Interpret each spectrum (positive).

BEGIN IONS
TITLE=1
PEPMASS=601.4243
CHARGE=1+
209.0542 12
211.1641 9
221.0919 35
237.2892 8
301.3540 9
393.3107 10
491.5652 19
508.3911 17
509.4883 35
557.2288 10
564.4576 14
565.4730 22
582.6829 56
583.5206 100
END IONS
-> Tentative composition C40H57O4+. This scan alone may not settle the call. Much of the strong signal is not assigned to this ion. It comes off at 101.0 min. Energy setting: 35.

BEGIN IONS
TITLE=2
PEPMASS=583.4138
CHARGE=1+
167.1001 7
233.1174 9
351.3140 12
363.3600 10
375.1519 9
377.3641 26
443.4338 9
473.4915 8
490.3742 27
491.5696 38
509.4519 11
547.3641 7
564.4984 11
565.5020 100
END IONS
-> Tentative composition C40H55O3+. This ion alone may not settle the call. Much of the strong signal is not assigned to this ion. It comes off at 101.0 min. Energy setting: 35.

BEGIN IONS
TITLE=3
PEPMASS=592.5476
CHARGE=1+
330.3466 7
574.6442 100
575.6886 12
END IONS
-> Likely inorganic or metal-containing ion. This scan alone may not settle the call. It comes off at 101.2 min. Energy setting: 35.

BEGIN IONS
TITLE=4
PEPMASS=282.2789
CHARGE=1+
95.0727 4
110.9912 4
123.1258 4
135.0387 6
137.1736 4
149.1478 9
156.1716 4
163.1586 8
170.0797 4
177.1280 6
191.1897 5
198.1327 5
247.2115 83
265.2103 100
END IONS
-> Tentative composition C18H36NO+. This scan alone may not settle the call. Much of the strong signal is not assigned to this ion. It comes off at 104.9 min. Energy setting: 35.

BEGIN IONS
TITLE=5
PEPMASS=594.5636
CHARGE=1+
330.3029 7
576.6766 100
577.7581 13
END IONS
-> Likely inorganic or metal-containing ion. This scan alone may not settle the call. It comes off at 104.9 min. Energy setting: 35.

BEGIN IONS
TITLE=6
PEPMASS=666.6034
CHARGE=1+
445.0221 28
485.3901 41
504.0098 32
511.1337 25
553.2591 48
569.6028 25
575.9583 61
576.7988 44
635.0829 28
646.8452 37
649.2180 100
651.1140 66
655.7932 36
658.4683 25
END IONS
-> Tentative composition C41H80NO5+. This scan alone may not settle the call. Much of the strong signal is not assigned to this ion. It comes off at 105.1 min. Energy setting: 35.

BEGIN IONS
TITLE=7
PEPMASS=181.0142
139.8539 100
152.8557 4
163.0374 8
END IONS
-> Likely inorganic or metal-containing ion. It comes off at 105.1 min. Energy setting: 35.

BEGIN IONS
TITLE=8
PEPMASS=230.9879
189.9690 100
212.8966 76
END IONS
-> Likely inorganic or metal-containing ion. It comes off at 105.2 min. Energy setting: 35.

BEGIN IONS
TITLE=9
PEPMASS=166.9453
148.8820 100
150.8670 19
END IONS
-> Likely inorganic or metal-containing ion. This scan alone may not settle the call. It comes off at 105.6 min. Energy setting: 35.

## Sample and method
Listed for the study as a whole: Petroselinum crispum, blank sample
Instrument: LTQ-FT (Thermo Fisher Scientific)
Sample: cultivar: Paramount; tissue: shoot; organism: Petroselinum crispum; treatment: cultivation shelf grown, 34S labeled
Data set: LC-MS analysis of parsley
